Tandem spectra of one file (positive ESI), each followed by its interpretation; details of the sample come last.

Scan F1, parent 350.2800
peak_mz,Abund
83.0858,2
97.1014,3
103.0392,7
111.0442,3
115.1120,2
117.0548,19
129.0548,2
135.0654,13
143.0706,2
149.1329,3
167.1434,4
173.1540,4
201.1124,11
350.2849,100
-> Low-mass fragments fit 173.1540 C10H21O2+, 167.1434 C11H19O+, 149.1329 C11H17+, 143.0706 C7H11O3+, 135.0654 C5H11O4+, 129.0548 C6H9O3+, 117.0548 C5H9O3+, 115.1120 C7H15O+, 111.0442 C6H7O2+, 103.0392 C4H7O3+, 97.1014 C7H13+, 83.0858 C6H11+. Eluted at 10.2 min.

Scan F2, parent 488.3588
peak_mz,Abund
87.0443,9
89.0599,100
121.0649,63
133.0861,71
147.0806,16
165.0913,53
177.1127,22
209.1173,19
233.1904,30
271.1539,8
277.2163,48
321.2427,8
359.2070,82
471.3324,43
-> [M+NH4]+ of C26H46O7, probably CC(C)(C)CC(C)(C)c1ccc(OCCOCCOCCOCCOCCOCCO)cc1. Class: Benzene and substituted derivatives. Eluted at 10.4 min.
Peaks:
  87.0443 C4H7O2+
  121.0649 C8H9O+
  147.0806 C10H11O+
  165.0913 C10H13O2+
  209.1173 C12H17O3+
  233.1904 C16H25O+ (*CCOc1ccc(C(C)(C)CC(C)(C)C)cc1)
  271.1539 C14H23O5+
  359.2070 C18H31O7+ (*c1ccc(OCCOCCOCCOCCOCCOCCO)cc1)
  471.3324 C26H47O7+ (loss of NH3)
Structure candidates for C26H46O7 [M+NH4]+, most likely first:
  CC(C)(C)CC(C)(C)c1ccc(OCCOCCOCCOCCOCCOCCO)cc1 78%
  other 22%

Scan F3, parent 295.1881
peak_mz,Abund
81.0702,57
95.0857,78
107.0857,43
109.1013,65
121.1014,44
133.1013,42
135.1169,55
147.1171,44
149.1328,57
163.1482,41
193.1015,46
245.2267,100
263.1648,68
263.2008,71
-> C15H28NaO4+; most likely C15H28O4 as [M+Na]+. No structure assigned. Another ion of the same compound would help confirm this. Eluted at 10.7 min.
Peaks:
  81.0702 C6H9+
  95.0857 C7H11+
  107.0857 C8H11+
  109.1013 C8H13+
  121.1014 C9H13+
  133.1013 C10H13+
  135.1169 C10H15+
  147.1171 C11H15+
  149.1328 C11H17+
  163.1482 C12H19+

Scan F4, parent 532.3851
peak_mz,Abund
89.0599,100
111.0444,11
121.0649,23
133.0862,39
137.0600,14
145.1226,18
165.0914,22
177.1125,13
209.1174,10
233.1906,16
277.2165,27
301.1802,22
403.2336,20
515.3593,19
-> [M+NH4]+ of C28H50O8; best candidate, uncertain: CC(C)(C)CC(C)(C)c1ccc(OCCOCCOCCOCCOCCOCCOCCO)cc1. Class: Benzene and substituted derivatives. Eluted at 10.4 min.
Peaks:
  111.0444 C6H7O2+
  121.0649 C8H9O+
  137.0600 C8H9O2+
  145.1226 C8H17O2+
  165.0914 C10H13O2+
  209.1174 C12H17O3+
  233.1906 C16H25O+
  277.2165 C18H29O2+
  403.2336 C20H35O8+
  515.3593 C28H51O8+ (loss of NH3)
Structure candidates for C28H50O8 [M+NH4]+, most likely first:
  CC(C)(C)CC(C)(C)c1ccc(OCCOCCOCCOCCOCCOCCOCCO)cc1 70%
  other 30%

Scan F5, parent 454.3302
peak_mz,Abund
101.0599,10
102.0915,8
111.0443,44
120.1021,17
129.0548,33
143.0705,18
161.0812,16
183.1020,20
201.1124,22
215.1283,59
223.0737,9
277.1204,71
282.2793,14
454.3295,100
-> Tentative formulas, best first: C22H49NO6P+ (score 0.64, explains 89%). If right, neutral C22H48NO6P, [M+H]+. Assuming C22H49NO6P+: fragment formulas: 282.2793 C18H36NO+, 223.0737 C8H16O5P+, 183.1020 C10H15O3+, 143.0705 C7H11O3+, 129.0548 C6H9O3+, 120.1021 C5H14NO2+, 111.0443 C6H7O2+, 102.0915 C5H12NO+, 101.0599 C5H9O2+. Eluted at 10.1 min.

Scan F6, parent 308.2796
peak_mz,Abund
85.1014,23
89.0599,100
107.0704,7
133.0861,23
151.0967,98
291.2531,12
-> Tentatively 2-[2-(2-decoxyethoxy)ethoxy]ethanol, CCCCCCCCCCOCCOCCOCCO or a related isomer (C16H34O4, [M+NH4]+). Class: Organooxygen compounds. Eluted at 10.3 min.
Peaks:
  85.1014 C6H13+
  107.0704 C4H11O3+
  151.0967 C6H15O4+
  291.2531 C16H35O4+ (loss of NH3)
Structure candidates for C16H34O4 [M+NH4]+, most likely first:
  2-[2-(2-decoxyethoxy)ethoxy]ethanol, CCCCCCCCCCOCCOCCOCCO 56%
  2-[2-[2-(8-methylnonoxy)ethoxy]ethoxy]ethanol, CC(C)CCCCCCCOCCOCCOCCO 11%
  other 33%

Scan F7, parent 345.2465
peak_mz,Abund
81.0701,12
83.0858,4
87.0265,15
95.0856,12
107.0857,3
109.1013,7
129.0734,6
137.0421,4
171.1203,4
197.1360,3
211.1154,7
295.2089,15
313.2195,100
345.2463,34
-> Mass differences fit CH4O to 313.2195. Low-mass fragments fit 109.1013 C8H13+, 95.0856 C7H11+, 81.0701 C6H9+. Tentative formulas, best first: C19H37O3S+ (score 0.48, explains 95%). Eluted at 10.5 min.

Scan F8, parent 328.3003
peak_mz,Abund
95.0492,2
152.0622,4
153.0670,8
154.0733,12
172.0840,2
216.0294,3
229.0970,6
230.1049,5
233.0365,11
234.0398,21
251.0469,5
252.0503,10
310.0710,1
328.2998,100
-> Low-mass fragments fit 95.0492 C6H7O+. Eluted at 10.2 min.

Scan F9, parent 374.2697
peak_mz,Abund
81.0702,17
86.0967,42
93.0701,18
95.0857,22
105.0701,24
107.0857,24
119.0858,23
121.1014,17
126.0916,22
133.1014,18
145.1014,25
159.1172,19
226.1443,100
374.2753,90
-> Tentative formulas, best first: C23H36NO3+ (score 0.90, explains 96%). If right, neutral C23H35NO3, [M+H]+. Assuming C23H36NO3+: main product ions: 226.1443 C12H20NO3+, 159.1172 C12H15+, 145.1014 C11H13+, 133.1014 C10H13+, 126.0916 C7H12NO+, 121.1014 C9H13+, 119.0858 C9H11+, 107.0857 C8H11+, 105.0701 C8H9+, 95.0857 C7H11+, 93.0701 C7H9+, 86.0967 C5H12N+, 81.0702 C6H9+. Eluted at 10.5 min.

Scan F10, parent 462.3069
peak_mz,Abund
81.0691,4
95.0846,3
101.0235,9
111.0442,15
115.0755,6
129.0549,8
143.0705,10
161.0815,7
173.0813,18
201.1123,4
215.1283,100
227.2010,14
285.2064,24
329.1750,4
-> Tentative composition C23H44NO8+. Eluted at 10.8 min.
Peaks:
  101.0235 C4H5O3+
  111.0442 C6H7O2+
  115.0755 C6H11O2+
  129.0549 C6H9O3+
  143.0705 C7H11O3+
  161.0815 C7H13O4+
  173.0813 C8H13O4+
  201.1123 C10H17O4+
  215.1283 C11H19O4+
  227.2010 C14H27O2+
  285.2064 C16H29O4+

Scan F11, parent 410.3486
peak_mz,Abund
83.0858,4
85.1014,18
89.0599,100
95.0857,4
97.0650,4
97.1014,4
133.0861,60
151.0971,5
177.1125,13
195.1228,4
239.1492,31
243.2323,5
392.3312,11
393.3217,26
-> Tentatively 2-[2-[2-[2-(2-undecoxyethoxy)ethoxy]ethoxy]ethoxy]ethanol, CCCCCCCCCCCOCCOCCOCCOCCOCCO or a related isomer (C21H44O6, [M+NH4]+). Class: Organooxygen compounds. Eluted at 10.6 min.
Peaks:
  85.1014 C6H13+
  97.1014 C7H13+
  151.0971 C6H15O4+
  195.1228 C8H19O5+
  239.1492 C10H23O6+
  393.3217 C21H45O6+ (loss of NH3)
Structure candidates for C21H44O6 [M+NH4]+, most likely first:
  2-[2-[2-[2-(2-undecoxyethoxy)ethoxy]ethoxy]ethoxy]ethanol, CCCCCCCCCCCOCCOCCOCCOCCOCCO 64%
  CC(C)CCCCCCCCOCCOCCOCCOCCOCCO 5%
  other 31%

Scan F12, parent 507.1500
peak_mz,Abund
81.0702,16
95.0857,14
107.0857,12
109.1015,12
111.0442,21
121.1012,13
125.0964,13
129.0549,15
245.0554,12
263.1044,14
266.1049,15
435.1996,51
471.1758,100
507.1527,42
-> Low-mass fragments fit 129.0549 C6H9O3+, 125.0964 C8H13O+, 121.1012 C9H13+, 111.0442 C6H7O2+, 109.1015 C8H13+, 107.0857 C8H11+, 95.0857 C7H11+, 81.0702 C6H9+. Eluted at 10.4 min.

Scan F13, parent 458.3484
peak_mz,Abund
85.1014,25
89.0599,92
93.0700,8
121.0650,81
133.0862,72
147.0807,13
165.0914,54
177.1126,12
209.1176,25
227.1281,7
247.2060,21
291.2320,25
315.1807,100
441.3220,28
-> Tentatively CCCCCCCCCc1ccc(OCCOCCOCCOCCOCCO)cc1 or a related isomer (C25H44O6, [M+NH4]+). Class: Benzene and substituted derivatives. Eluted at 10.7 min.
Peaks:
  85.1014 C6H13+
  93.0700 C7H9+
  121.0650 C8H9O+
  147.0807 C10H11O+
  165.0914 C10H13O2+
  209.1176 C12H17O3+
  227.1281 C12H19O4+
  247.2060 C17H27O+
  315.1807 C16H27O6+
  441.3220 C25H45O6+ (loss of NH3)
Structure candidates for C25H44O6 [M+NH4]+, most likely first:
  CCCCCCC(C)(C)c1ccc(OCCOCCOCCOCCOCCO)cc1 28%
  CCCCCCCCCc1ccc(OCCOCCOCCOCCOCCO)cc1 14%
  other 58%

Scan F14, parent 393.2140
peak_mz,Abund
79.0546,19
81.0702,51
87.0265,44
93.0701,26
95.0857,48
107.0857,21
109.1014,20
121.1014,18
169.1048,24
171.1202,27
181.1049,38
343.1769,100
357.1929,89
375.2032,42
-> Mass differences fit H2O to 375.2032, 2 H2O to 357.1929. Low-mass fragments fit 121.1014 C9H13+, 109.1014 C8H13+, 107.0857 C8H11+, 95.0857 C7H11+, 93.0701 C7H9+, 81.0702 C6H9+, 79.0546 C6H7+. Tentative formulas, best first: C19H29N4O5+ (score 0.49, explains 72%). Eluted at 10.1 min.

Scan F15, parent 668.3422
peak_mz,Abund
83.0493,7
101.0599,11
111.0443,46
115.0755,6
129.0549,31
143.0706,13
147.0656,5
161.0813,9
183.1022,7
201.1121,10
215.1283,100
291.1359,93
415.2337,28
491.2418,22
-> Low-mass fragments fit 161.0813 C7H13O4+, 143.0706 C7H11O3+, 129.0549 C6H9O3+, 115.0755 C6H11O2+, 111.0443 C6H7O2+, 101.0599 C5H9O2+, 83.0493 C5H7O+. Tentative formulas, best first: C30H55NO13P+ (score 0.42, explains 97%). Eluted at 10.6 min.

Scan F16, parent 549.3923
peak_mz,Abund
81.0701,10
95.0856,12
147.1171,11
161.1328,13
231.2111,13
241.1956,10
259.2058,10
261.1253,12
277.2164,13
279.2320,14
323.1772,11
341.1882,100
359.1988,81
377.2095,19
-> Low-mass fragments fit 161.1328 C12H17+, 147.1171 C11H15+, 95.0856 C7H11+, 81.0701 C6H9+. Eluted at 10.8 min.

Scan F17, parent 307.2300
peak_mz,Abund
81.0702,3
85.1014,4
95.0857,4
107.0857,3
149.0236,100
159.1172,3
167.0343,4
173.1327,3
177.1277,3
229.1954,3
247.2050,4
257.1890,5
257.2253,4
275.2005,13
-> Tentative formulas, best first: C16H35O3S+ (score 0.61, explains 63%). If right, neutral C16H34O3S, [M+H]+. Assuming C16H35O3S+: fragment formulas: 95.0857 C7H11+, 85.1014 C6H13+. Eluted at 10.6 min.

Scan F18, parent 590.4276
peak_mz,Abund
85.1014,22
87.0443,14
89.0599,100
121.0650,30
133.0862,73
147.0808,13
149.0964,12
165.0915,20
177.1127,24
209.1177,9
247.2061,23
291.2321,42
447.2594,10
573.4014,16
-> Tentatively CCCCCCCCCc1ccc(OCCOCCOCCOCCOCCOCCOCCOCCO)cc1 or a related isomer (C31H56O9, [M+NH4]+). Class: Phenol ethers. Eluted at 10.7 min.
Peaks:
  85.1014 C6H13+
  87.0443 C4H7O2+
  121.0650 C8H9O+
  147.0808 C10H11O+
  149.0964 C10H13O+
  165.0915 C10H13O2+
  209.1177 C12H17O3+
  247.2061 C17H27O+
  291.2321 C19H31O2+
  447.2594 C22H39O9+
  573.4014 C31H57O9+ (loss of NH3)
Structure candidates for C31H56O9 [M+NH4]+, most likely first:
  CCCCCCCCCc1ccc(OCCOCCOCCOCCOCCOCCOCCOCCO)cc1 30%
  CCCCCCC(C)(C)c1ccc(OCCOCCOCCOCCOCCOCCOCCOCCO)cc1 20%
  other 50%

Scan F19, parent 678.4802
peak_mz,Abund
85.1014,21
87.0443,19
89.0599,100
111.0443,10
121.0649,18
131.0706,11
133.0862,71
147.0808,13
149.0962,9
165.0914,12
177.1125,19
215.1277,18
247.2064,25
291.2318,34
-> Tentatively CCCCCCCCCc1ccc(OCCOCCOCCOCCOCCOCCOCCOCCOCCOCCO)cc1 or a related isomer (C35H64O11, [M+NH4]+). Eluted at 10.6 min.
Peaks:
  85.1014 C6H13+
  87.0443 C4H7O2+
  89.0599 C4H9O2+
  111.0443 C6H7O2+
  121.0649 C8H9O+
  131.0706 C6H11O3+
  133.0862 C6H13O3+
  147.0808 C10H11O+
  149.0962 C10H13O+
  165.0914 C10H13O2+
  177.1125 C8H17O4+
  215.1277 C11H19O4+
  247.2064 C17H27O+
  291.2318 C19H31O2+
Structure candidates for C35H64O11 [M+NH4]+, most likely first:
  CCCCCCCCCc1ccc(OCCOCCOCCOCCOCCOCCOCCOCCOCCOCCO)cc1 17%
  CCCCCCC(C)(C)c1ccc(OCCOCCOCCOCCOCCOCCOCCOCCOCCOCCO)cc1 14%
  CC(C)CC(C)CC(C)c1ccc(OCCOCCOCCOCCOCCOCCOCCOCCOCCOCCO)cc1 6%
  other 63%

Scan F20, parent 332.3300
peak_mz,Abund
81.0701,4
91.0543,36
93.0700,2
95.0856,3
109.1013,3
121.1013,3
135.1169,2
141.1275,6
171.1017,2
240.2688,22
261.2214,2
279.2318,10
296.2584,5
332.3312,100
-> Tentatively Benzyl-dimethyl-tetradecylammonium, CCCCCCCCCCCCCC[N+](C)(C)Cc1ccccc1 or a related isomer (C23H42N, [M]+). Class: Benzene and substituted derivatives. Eluted at 10.5 min.
Peaks:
  81.0701 C6H9+
  91.0543 C7H7+
  93.0700 C7H9+
  95.0856 C7H11+
  109.1013 C8H13+
  121.1013 C9H13+
  135.1169 C10H15+
  240.2688 C16H34N+ (loss of C7H8)
  332.3312 C23H42N+ precursor
Structure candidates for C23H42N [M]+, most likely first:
  Benzyl-dimethyl-tetradecylammonium, CCCCCCCCCCCCCC[N+](C)(C)Cc1ccccc1 62%
  other 38%

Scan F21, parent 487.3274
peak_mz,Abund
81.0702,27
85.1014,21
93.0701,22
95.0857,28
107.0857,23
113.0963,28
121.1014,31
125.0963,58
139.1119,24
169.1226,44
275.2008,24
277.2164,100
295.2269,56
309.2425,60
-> C26H47O8+; most likely C26H46O8 as [M+H]+. No structure assigned. Another ion of the same compound would help confirm this. Eluted at 10.6 min.
Peaks:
  81.0702 C6H9+
  85.1014 C6H13+
  93.0701 C7H9+
  95.0857 C7H11+
  107.0857 C8H11+
  113.0963 C7H13O+
  121.1014 C9H13+
  125.0963 C8H13O+
  139.1119 C9H15O+
  169.1226 C10H17O2+
  277.2164 C18H29O2+
  295.2269 C18H31O3+
  309.2425 C19H33O3+

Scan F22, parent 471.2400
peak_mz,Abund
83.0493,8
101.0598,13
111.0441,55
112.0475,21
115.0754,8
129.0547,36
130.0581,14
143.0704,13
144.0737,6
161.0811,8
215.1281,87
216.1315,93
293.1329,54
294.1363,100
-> Low-mass fragments fit 161.0811 C7H13O4+, 143.0704 C7H11O3+, 129.0547 C6H9O3+, 115.0754 C6H11O2+, 111.0441 C6H7O2+, 101.0598 C5H9O2+, 83.0493 C5H7O+. Eluted at 10.3 min.

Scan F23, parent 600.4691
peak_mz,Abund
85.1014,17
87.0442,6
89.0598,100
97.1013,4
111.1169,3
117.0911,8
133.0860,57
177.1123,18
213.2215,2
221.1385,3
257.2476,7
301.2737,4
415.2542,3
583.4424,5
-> Tentatively CCCCCCCCCCOCC(C)OCC(C)OCCOCCOCCOCCOCCOCCOCCO or a related isomer (C30H62O10, [M+NH4]+). Eluted at 10.8 min.
Peaks:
  85.1014 C6H13+
  87.0442 C4H7O2+
  89.0598 C4H9O2+
  97.1013 C7H13+
  117.0911 C6H13O2+
  133.0860 C6H13O3+
  177.1123 C8H17O4+
  257.2476 C16H33O2+
  301.2737 C18H37O3+
  583.4424 C30H63O10+ (loss of NH3)
Structure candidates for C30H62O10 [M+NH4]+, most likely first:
  CCCCCCCCCCOCC(C)OCC(C)OCCOCCOCCOCCOCCOCCOCCO 50%
  Polidocanol, CCCCCCCCCCCCOCCOCCOCCOCCOCCOCCOCCOCCOCCO 3%
  other 47%

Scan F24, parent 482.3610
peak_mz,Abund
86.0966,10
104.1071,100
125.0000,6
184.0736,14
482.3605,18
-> Likely the lipid LPC O-16:0 (C24H52NO6P, [M+H]+). Eluted at 10.4 min.
Peaks:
  86.0966 C5H12N+
  104.1071 C5H14NO+
  125.0000 C2H6O4P+
  184.0736 C5H15NO4P+
  482.3605 C24H53NO6P+ precursor

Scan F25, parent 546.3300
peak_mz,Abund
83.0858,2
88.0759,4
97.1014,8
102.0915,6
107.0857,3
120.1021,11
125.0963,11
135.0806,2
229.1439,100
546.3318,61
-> Low-mass fragments fit 125.0963 C8H13O+, 120.1021 C5H14NO2+, 102.0915 C5H12NO+, 97.1014 C7H13+. Tentative formulas, best first: C27H48NO10+ (score 0.17, explains 97%). Eluted at 10.3 min.

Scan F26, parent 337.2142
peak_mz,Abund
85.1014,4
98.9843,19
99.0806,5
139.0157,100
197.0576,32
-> Tentative composition C16H34O5P+. Another ion of the same compound would help confirm this. Eluted at 10.4 min.
Peaks:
  98.9843 H4O4P+
  99.0806 C6H11O+
  139.0157 C3H8O4P+
  197.0576 C6H14O5P+

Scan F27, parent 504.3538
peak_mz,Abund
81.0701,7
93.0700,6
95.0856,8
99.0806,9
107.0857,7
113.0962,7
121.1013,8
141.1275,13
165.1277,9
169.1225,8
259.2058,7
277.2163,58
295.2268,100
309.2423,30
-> C26H50NO8+; most likely C26H46O8 as [M+NH4]+. No structure assigned. Eluted at 10.5 min.
Peaks:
  81.0701 C6H9+
  93.0700 C7H9+
  95.0856 C7H11+
  99.0806 C6H11O+
  107.0857 C8H11+
  113.0962 C7H13O+
  121.1013 C9H13+
  141.1275 C9H17O+
  165.1277 C11H17O+
  169.1225 C10H17O2+
  259.2058 C18H27O+
  277.2163 C18H29O2+
  295.2268 C18H31O3+
  309.2423 C19H33O3+

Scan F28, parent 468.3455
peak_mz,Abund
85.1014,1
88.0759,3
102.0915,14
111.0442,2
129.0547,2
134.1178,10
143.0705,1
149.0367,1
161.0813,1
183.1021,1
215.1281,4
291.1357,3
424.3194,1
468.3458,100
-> Tentative composition C23H51NO6P+. Eluted at 10.2 min.
Peaks:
  85.1014 C6H13+
  88.0759 C4H10NO+
  102.0915 C5H12NO+
  111.0442 C6H7O2+
  129.0547 C6H9O3+
  134.1178 C6H16NO2+
  143.0705 C7H11O3+
  149.0367 C5H10O3P+
  183.1021 C10H15O3+
  424.3194 C21H47NO5P+ (loss of C2H4O)
  468.3458 C23H51NO6P+ precursor

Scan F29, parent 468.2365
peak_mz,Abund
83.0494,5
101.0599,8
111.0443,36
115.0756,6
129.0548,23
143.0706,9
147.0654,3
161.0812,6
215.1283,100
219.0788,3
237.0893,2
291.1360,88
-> Tentative composition C21H39ClNO8+. A better scan would help confirm this. Eluted at 10.3 min.
Peaks:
  83.0494 C5H7O+
  101.0599 C5H9O2+
  111.0443 C6H7O2+
  115.0756 C6H11O2+
  129.0548 C6H9O3+
  143.0706 C7H11O3+
  161.0812 C7H13O4+
  215.1283 C11H19O4+
  291.1360 C14H24ClO4+

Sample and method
Source given for the study: environmental samples
Acquired on: Q Exactive
Extract: solid-phase extraction (PPL)
Setting: coral reef, Moorea
Material: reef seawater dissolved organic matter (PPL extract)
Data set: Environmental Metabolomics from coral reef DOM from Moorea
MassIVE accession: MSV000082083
